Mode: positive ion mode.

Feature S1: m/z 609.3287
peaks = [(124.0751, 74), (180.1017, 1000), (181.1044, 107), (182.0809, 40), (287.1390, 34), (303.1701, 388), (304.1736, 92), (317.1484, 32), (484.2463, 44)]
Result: Likely formula C33H44N4O7 ([M+H]+, ion C33H45N4O7+). Class: Tetrapyrroles and derivatives. Retention 4.9 min.
Fragment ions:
484.2463 C31H34NO4+
303.1701 C17H23N2O3+
182.0809 C9H12NO3+
180.1017 C10H14NO2+
124.0751 C7H10NO+
Chance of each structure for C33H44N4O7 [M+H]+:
0.30 CCC1=C(C)C(Cc2[nH]c(Cc3[nH]c(CC4NC(=O)C(C)=C4CCO)c(C)c3CCC(=O)O)c(CCC(=O)O)c2C)NC1=O
0.04 CC=C1C(=O)NC(Cc2[nH]c(Cc3[nH]c(=CC4NC(=O)C(C)C4CC)c(=CO)c3CCC(=O)O)c(CCC(=O)O)c2C)C1C
0.04 CCC1C(=O)NC(Cc2[nH]c(Cc3[nH]c(C=C4NC(=O)C(C)C4CC)c(C)c3CCC(=O)O)c(CCC(=O)O)c2C)C1=CO
0.62 other

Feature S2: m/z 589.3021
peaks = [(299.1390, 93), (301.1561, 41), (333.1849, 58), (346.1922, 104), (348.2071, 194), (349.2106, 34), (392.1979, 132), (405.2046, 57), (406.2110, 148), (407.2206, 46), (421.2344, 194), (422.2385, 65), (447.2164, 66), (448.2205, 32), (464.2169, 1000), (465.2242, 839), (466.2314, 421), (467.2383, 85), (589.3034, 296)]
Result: Likely formula C33H40N4O6 ([M+H]+, ion C33H41N4O6+). Class: Tetrapyrroles and derivatives. Retention 5.0 min.
Fragment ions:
589.3034 C33H41N4O6+ precursor
466.2314 C26H32N3O5+
464.2169 C26H30N3O5+
447.2164 C28H31O5+
406.2110 C24H28N3O3+
405.2046 C26H29O4+
348.2071 C22H26N3O+
346.1922 C24H26O2+•
333.1849 C23H25O2+
299.1390 C17H19N2O3+
Chance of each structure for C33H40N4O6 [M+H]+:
0.13 CC=C1C(=CC2=NC(=Cc3[nH]c(CC4NC(=O)C(CC)=C4C)c(C)c3CCC(=O)O)C(CCC(=O)O)=C2C)NC(=O)C1C (in silico)
0.87 other

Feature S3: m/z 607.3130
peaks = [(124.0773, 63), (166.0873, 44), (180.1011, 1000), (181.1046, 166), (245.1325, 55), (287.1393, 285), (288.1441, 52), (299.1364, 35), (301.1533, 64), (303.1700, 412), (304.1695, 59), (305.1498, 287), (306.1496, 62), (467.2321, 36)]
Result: Likely formula C33H42N4O7 ([M+H]+, ion C33H43N4O7+). Class: Tetrapyrroles and derivatives. Retention 5.0 min.
Fragment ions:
305.1498 C16H21N2O4+
304.1695 C21H22NO+
303.1700 C17H23N2O3+
301.1533 C17H21N2O3+
287.1393 C16H19N2O3+
245.1325 C19H17+
180.1011 C10H14NO2+

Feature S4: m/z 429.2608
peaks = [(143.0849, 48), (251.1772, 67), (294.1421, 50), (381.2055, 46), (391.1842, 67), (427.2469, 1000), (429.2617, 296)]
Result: Ion formula C24H38NaO5+; adduct and structure open. A better scan would help confirm this. Retention 5.1 min.

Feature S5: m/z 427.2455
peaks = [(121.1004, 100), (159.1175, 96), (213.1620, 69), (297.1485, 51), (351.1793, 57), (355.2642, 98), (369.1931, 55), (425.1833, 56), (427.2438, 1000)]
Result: Best ion formula, uncertain: C24H36NaO5+. Retention 5.1 min.

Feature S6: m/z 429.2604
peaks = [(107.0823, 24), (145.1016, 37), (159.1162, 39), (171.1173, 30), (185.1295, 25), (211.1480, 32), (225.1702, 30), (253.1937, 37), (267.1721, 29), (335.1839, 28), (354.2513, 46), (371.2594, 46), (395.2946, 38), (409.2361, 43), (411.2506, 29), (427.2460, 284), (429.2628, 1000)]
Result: Formula candidates: C24H38NaO5+ (71% of fragment height). Top candidate: [M+Na]+ of C24H38O5. Under C24H38NaO5+: peaks explained: 411.2506 C24H36NaO4+, 335.1839 C19H27O5+, 267.1721 C17H24NaO+, 253.1937 C19H25+, 211.1480 C16H19+, 159.1162 C12H15+, 145.1016 C11H13+. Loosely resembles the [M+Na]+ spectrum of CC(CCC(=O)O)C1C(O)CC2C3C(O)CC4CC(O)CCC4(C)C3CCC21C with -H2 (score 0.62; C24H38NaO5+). Retention 5.3 min.

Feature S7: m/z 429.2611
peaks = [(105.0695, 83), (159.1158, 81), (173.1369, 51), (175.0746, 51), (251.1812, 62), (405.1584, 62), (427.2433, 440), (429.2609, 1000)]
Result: Best ion formula, uncertain: C24H38NaO5+. Retention 5.4 min.

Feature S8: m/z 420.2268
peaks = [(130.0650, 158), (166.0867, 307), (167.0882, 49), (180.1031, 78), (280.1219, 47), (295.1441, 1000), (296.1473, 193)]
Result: Best ion formula, uncertain: C25H30N3O3+. Another ion of the same compound would help confirm this. Retention 5.5 min.
Fragment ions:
295.1441 C18H19N2O2+
166.0867 C9H12NO2+
130.0650 C9H8N+

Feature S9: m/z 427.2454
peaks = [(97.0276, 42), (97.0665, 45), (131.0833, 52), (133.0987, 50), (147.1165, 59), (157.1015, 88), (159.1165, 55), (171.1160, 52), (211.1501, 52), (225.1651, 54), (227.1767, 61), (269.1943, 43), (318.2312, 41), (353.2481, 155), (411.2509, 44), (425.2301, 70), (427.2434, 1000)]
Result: Best ion formula, uncertain: C24H36NaO5+. Retention 5.5 min.
Fragment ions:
427.2434 C24H36NaO5+ precursor
353.2481 C24H33O2+ loss of H3NaO3
171.1160 C13H15+
159.1165 C12H15+
157.1015 C12H13+
147.1165 C11H15+
97.0276 C5H5O2+
Chance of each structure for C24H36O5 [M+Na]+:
0.13 CCOCC1=CC(OC(C)=O)C(C(C)=CC=CC(C)C=CCC(C)C)C(O)C1=O
0.05 calicophirin B, CC(=O)OC1C=C(C)C2C3CC(C)=CCCC(C)(OC(C)=O)C(O3)C2C1C(C)C
0.04 CC(=O)OC1CCC2(C)C(=CCC3C2CCC2(C)C3CC(CO)C2OC(C)=O)C1
0.78 other

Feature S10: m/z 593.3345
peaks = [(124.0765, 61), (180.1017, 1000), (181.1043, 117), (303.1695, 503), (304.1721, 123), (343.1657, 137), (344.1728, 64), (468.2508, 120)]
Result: Tentatively Urobilinogen, CCC1=C(C)C(Cc2[nH]c(Cc3[nH]c(CC4NC(=O)C(C)=C4CC)c(C)c3CCC(=O)O)c(CCC(=O)O)c2C)NC1=O (C33H44N4O6, [M+H]+). Class: Tetrapyrroles and derivatives. Retention 5.7 min.
Fragment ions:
468.2508 C31H34NO3+
343.1657 C19H23N2O4+
303.1695 C17H23N2O3+
180.1017 C10H14NO2+
Chance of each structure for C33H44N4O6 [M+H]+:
0.69 Urobilinogen, CCC1=C(C)C(Cc2[nH]c(Cc3[nH]c(CC4NC(=O)C(C)=C4CC)c(C)c3CCC(=O)O)c(CCC(=O)O)c2C)NC1=O
0.06 CCC1=C(C)C(Cc2[nH]c(Cc3[nH]c(CC4NC(=O)C(CC)=C4C)c(C)c3CCC(=O)O)c(CCC(=O)O)c2C)NC1=O
0.25 other

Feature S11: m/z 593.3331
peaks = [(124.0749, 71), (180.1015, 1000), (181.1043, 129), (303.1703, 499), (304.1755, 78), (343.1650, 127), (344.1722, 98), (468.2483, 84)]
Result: Tentatively Urobilinogen, CCC1=C(C)C(Cc2[nH]c(Cc3[nH]c(CC4NC(=O)C(C)=C4CC)c(C)c3CCC(=O)O)c(CCC(=O)O)c2C)NC1=O (C33H44N4O6, [M+H]+). Class: Tetrapyrroles and derivatives. Retention 5.7 min.
Fragment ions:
468.2483 C26H34N3O5+
343.1650 C19H23N2O4+
303.1703 C17H23N2O3+
180.1015 C10H14NO2+
124.0749 C7H10NO+
Chance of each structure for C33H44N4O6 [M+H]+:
0.69 Urobilinogen, CCC1=C(C)C(Cc2[nH]c(Cc3[nH]c(CC4NC(=O)C(C)=C4CC)c(C)c3CCC(=O)O)c(CCC(=O)O)c2C)NC1=O
0.06 CCC1=C(C)C(Cc2[nH]c(Cc3[nH]c(CC4NC(=O)C(CC)=C4C)c(C)c3CCC(=O)O)c(CCC(=O)O)c2C)NC1=O
0.25 other

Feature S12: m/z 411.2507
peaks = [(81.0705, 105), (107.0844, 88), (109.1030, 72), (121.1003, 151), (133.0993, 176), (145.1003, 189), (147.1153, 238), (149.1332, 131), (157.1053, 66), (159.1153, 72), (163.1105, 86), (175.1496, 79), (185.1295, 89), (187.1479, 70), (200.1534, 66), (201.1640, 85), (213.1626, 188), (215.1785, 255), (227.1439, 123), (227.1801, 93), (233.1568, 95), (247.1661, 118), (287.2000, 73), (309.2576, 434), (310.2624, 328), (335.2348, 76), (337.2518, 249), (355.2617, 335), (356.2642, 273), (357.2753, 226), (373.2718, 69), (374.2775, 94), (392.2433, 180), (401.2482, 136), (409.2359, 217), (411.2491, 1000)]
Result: Best ion formula, uncertain: C24H36NaO4+. Retention 6.0 min.
Fragment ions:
411.2491 C24H36NaO4+ precursor
337.2518 C24H33O+ loss of H3NaO3
309.2576 C23H33+
287.2000 C19H27O2+
247.1661 C14H24NaO2+
215.1785 C16H23+
213.1626 C16H21+
201.1640 C15H21+
187.1479 C14H19+
163.1105 C11H15O+
145.1003 C11H13+
121.1003 C9H13+
107.0844 C8H11+
81.0705 C6H9+
Chance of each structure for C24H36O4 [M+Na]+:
0.38 3,12-Diketocholanic acid, CC(CCC(=O)O)C1CCC2C3CCC4CC(=O)CCC4(C)C3CC(=O)C12C
0.09 3,7-Diketocholanic acid, CC(CCC(=O)O)C1CCC2C3C(=O)CC4CC(=O)CCC4(C)C3CCC12C
0.53 other

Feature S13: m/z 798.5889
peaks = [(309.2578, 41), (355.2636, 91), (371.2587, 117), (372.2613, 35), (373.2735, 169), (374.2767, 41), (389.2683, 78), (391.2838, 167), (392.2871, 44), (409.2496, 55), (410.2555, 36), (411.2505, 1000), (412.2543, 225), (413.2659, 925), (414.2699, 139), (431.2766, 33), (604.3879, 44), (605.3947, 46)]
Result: [2M+NH4]+ of C24H38O4; a weak lead is 3a,7k-chenodeoxy-cholic-acid, CC(CCC(=O)O)C1CCC2C3C(=O)CC4CC(O)CCC4(C)C3CCC12C or something close to it. Another ion of the same compound would help confirm this. Retention 6.1 min.
Fragment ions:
413.2659 C26H37O4+
411.2505 C26H35O4+
409.2496 C30H33O+
391.2838 C24H39O4+
389.2683 C24H37O4+
373.2735 C24H37O3+
371.2587 C24H35O3+
355.2636 C24H35O2+
309.2578 C23H33+

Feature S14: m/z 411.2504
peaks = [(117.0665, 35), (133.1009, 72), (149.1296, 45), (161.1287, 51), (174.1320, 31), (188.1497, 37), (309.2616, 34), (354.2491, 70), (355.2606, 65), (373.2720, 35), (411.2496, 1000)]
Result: Best ion formula, uncertain: C24H36NaO4+. Retention 6.2 min.
Fragment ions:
411.2496 C24H36NaO4+ precursor
133.1009 C10H13+

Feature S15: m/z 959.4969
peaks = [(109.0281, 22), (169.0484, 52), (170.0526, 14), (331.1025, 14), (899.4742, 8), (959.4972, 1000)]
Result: Likely formula C49H76O17 ([M+Na]+, ion C49H76NaO17+). Another ion of the same compound would help confirm this. Retention 6.9 min.
Fragment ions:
959.4972 C49H76NaO17+ precursor
899.4742 C47H72NaO15+ loss of C2H4O2
331.1025 C14H19O9+
169.0484 C8H9O4+
109.0281 C6H5O2+

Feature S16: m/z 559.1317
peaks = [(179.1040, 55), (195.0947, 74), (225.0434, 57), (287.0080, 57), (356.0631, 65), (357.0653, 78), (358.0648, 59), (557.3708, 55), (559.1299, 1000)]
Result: Reads as siloxane background ion. A better scan would help confirm this. Retention 8.7 min.

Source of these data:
Sample origin: Acinonyx jubatus
Acquired on: maXis
Study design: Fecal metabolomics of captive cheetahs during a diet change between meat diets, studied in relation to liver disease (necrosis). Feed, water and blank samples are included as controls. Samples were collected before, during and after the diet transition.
Time: DAY 3
Treatment: diet change to new meat diet
Method: C18 positive ESI maXis
Material: feces
Health: healthy
Project: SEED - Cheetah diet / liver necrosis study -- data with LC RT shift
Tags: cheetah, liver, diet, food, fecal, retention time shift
